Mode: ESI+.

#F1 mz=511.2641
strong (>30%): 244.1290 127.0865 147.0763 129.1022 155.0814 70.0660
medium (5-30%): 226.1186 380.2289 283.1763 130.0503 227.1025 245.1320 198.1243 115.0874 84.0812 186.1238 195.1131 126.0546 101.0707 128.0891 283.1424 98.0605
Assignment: Low-mass fragments fit 147.0763 C5H11N2O3+, 115.0874 C5H11N2O+, 101.0707 C4H9N2O+, 84.0812 C5H10N+, 70.0660 C4H8N+. Possible markers: 70.0660 (proline immonium). Formula: undetermined. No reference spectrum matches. tR 2.5 min.

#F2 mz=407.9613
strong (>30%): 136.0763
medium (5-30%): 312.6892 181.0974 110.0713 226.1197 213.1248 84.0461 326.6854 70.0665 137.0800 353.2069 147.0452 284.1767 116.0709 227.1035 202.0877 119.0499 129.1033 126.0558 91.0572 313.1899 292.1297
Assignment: Low-mass fragments fit 116.0709 C5H10NO2+, 84.0461 C4H6NO+, 70.0665 C4H8N+. Formula: undetermined. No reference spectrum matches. tR 1.8 min.

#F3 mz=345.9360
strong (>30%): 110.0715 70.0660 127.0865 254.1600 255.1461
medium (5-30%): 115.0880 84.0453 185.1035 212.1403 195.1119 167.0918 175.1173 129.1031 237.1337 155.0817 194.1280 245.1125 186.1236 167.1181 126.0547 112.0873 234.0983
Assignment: Low-mass fragments fit 115.0880 C5H11N2O+, 84.0453 C4H6NO+, 70.0660 C4H8N+. Possible markers: 84.0453 (glutamate or glutamine fragment), 70.0660 (proline immonium). Formula: undetermined. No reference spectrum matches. tR 2.4 min.

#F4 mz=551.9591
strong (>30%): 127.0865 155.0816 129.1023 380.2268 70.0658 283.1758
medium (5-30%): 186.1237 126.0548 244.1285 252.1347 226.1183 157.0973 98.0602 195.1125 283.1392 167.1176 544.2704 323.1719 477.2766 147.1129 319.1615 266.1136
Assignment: Low-mass fragments fit 147.1129 C6H15N2O2+, 70.0658 C4H8N+. Possible markers: 70.0658 (proline immonium). Formula: undetermined. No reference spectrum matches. tR 2.6 min.

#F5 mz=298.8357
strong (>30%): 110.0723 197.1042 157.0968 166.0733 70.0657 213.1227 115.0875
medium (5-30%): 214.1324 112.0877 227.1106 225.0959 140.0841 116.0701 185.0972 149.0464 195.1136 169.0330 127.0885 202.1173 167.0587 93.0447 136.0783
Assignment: Low-mass fragments fit 70.0657 C4H8N+. Possible markers: 70.0657 (proline immonium). Formula: undetermined. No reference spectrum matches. tR 0.9 min.

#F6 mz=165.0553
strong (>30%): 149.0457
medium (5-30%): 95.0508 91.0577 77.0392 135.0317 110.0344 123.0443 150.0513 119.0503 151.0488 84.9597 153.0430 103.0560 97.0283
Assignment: Ion formula probably C9H9O3+. A better scan would help confirm this. Some main peaks are unassigned, so the spectrum may be mixed. tR 0.4 min.

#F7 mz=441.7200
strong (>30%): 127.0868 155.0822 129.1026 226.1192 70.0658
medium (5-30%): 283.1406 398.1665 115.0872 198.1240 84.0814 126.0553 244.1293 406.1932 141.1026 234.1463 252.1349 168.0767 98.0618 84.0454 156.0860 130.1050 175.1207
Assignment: Low-mass fragments fit 115.0872 C5H11N2O+, 98.0618 C5H8NO+, 84.0814 C5H10N+, 84.0454 C4H6NO+, 70.0658 C4H8N+. Possible markers: 70.0658 (proline immonium). Formula: undetermined. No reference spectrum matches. tR 0.5 min.

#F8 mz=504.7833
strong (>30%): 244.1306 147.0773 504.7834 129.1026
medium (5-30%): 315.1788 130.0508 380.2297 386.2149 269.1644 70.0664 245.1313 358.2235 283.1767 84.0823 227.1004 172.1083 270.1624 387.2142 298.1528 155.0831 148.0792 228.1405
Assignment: Low-mass fragments fit 130.0508 C5H8NO3+, 84.0823 C5H10N+, 70.0664 C4H8N+. Possible markers: 70.0664 (proline immonium). Formula: undetermined. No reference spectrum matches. tR 1.3 min.

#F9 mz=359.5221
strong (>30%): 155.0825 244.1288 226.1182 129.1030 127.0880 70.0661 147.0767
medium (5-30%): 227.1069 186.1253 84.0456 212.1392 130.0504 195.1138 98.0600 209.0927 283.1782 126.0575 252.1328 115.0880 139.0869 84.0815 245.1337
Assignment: Low-mass fragments fit 147.0767 C5H11N2O3+, 115.0880 C5H11N2O+, 84.0815 C5H10N+, 84.0456 C4H6NO+, 70.0661 C4H8N+. Possible markers: 84.0456 (glutamate or glutamine fragment), 70.0661 (proline immonium). Formula: undetermined. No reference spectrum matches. tR 1.0 min.

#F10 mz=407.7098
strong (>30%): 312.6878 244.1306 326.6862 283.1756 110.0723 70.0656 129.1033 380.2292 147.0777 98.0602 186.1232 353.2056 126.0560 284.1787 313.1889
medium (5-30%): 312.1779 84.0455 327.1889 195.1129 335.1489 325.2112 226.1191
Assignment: Low-mass fragments fit 84.0455 C4H6NO+, 70.0656 C4H8N+. Possible markers: 84.0455 (glutamate or glutamine fragment), 70.0656 (proline immonium). Formula: undetermined. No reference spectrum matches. tR 2.1 min.

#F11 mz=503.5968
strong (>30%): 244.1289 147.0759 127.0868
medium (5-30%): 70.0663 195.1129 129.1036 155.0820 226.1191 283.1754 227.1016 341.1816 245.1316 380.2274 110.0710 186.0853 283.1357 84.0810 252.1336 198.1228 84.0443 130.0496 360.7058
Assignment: Low-mass fragments fit 84.0810 C5H10N+, 70.0663 C4H8N+. Possible markers: 70.0663 (proline immonium). Formula: undetermined. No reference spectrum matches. tR 2.5 min.

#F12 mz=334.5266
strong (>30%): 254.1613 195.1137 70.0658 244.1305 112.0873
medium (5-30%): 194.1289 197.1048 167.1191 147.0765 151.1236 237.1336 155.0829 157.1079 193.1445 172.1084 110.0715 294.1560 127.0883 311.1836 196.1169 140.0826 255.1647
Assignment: Low-mass fragments fit 127.0883 C6H11N2O+, 70.0658 C4H8N+. Possible markers: 70.0658 (proline immonium). Formula: undetermined. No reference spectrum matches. tR 2.2 min.

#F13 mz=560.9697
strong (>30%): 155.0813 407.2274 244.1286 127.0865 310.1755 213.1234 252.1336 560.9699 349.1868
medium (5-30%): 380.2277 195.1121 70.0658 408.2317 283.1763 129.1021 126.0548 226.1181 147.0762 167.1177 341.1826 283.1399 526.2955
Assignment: Low-mass fragments fit 147.0762 C5H11N2O3+, 70.0658 C4H8N+. Possible markers: 70.0658 (proline immonium). Formula: undetermined. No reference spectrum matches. tR 2.6 min.

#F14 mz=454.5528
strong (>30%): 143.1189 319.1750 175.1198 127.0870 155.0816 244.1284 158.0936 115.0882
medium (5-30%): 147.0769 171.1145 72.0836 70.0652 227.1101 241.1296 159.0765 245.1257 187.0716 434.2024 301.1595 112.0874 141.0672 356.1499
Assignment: Low-mass fragments fit 147.0769 C5H11N2O3+, 115.0882 C5H11N2O+, 70.0652 C4H8N+. Possible markers: 70.0652 (proline immonium). Formula: undetermined. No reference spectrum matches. tR 1.7 min.

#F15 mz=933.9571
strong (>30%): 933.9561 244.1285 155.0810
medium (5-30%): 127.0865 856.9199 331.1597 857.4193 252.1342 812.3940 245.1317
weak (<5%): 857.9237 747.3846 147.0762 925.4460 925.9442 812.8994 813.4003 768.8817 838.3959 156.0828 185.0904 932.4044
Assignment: Low-mass fragments fit 147.0762 C5H11N2O3+. Formula: undetermined. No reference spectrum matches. tR 2.7 min.

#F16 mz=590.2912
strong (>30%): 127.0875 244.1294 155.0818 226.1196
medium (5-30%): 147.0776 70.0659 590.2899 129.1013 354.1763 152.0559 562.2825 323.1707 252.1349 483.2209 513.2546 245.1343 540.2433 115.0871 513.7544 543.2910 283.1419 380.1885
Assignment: Low-mass fragments fit 115.0871 C5H11N2O+, 70.0659 C4H8N+. Possible markers: 70.0659 (proline immonium). Formula: undetermined. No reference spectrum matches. tR 1.3 min.

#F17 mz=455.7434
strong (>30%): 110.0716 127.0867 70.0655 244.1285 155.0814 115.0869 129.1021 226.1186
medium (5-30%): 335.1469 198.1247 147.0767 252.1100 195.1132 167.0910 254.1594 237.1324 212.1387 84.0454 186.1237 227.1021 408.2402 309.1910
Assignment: Low-mass fragments fit 147.0767 C5H11N2O3+, 115.0869 C5H11N2O+, 84.0454 C4H6NO+, 70.0655 C4H8N+. Possible markers: 70.0655 (proline immonium). Formula: undetermined. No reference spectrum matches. tR 2.4 min.

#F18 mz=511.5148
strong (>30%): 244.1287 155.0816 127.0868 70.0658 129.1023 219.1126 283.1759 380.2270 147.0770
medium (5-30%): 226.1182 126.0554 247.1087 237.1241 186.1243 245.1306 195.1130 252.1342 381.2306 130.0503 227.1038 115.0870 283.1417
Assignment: Low-mass fragments fit 147.0770 C5H11N2O3+, 115.0870 C5H11N2O+, 70.0658 C4H8N+. Possible markers: 70.0658 (proline immonium). Formula: undetermined. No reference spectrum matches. tR 2.5 min.

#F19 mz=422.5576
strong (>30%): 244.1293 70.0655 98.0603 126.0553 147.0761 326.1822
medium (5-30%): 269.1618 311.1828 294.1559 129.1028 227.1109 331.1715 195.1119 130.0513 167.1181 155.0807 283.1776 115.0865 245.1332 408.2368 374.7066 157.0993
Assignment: Low-mass fragments fit 147.0761 C5H11N2O3+, 130.0513 C5H8NO3+, 115.0865 C5H11N2O+, 70.0655 C4H8N+. Possible markers: 70.0655 (proline immonium). Formula: undetermined. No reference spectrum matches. tR 2.4 min.

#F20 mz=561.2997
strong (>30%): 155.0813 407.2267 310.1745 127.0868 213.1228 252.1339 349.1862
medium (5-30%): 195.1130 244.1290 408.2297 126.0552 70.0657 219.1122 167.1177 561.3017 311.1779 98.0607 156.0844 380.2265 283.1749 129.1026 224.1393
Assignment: Low-mass fragments fit 70.0657 C4H8N+. Formula: undetermined. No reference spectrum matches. tR 2.7 min.

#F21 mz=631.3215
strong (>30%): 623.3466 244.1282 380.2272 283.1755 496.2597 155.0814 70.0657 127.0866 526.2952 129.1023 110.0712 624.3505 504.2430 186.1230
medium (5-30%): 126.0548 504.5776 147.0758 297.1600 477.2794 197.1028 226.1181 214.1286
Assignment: Low-mass fragments fit 70.0657 C4H8N+. Possible markers: 70.0657 (proline immonium). Formula: undetermined. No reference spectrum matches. tR 2.7 min.

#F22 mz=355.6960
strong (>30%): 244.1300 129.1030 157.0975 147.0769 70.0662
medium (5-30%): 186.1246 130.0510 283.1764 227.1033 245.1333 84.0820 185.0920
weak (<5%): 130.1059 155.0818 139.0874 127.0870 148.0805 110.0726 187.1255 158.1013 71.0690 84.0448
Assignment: Low-mass fragments fit 147.0769 C5H11N2O3+, 130.0510 C5H8NO3+, 84.0820 C5H10N+, 70.0662 C4H8N+. Possible markers: 70.0662 (proline immonium). Formula: undetermined. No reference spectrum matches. tR 0.7 min.

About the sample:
Sample origin: Homo sapiens
Acquired on: maXis
Material: saliva
Time: time point 1
Treatment: before tooth brushing
Extract: methanol
Title: SEED - Saliva Metabolomics
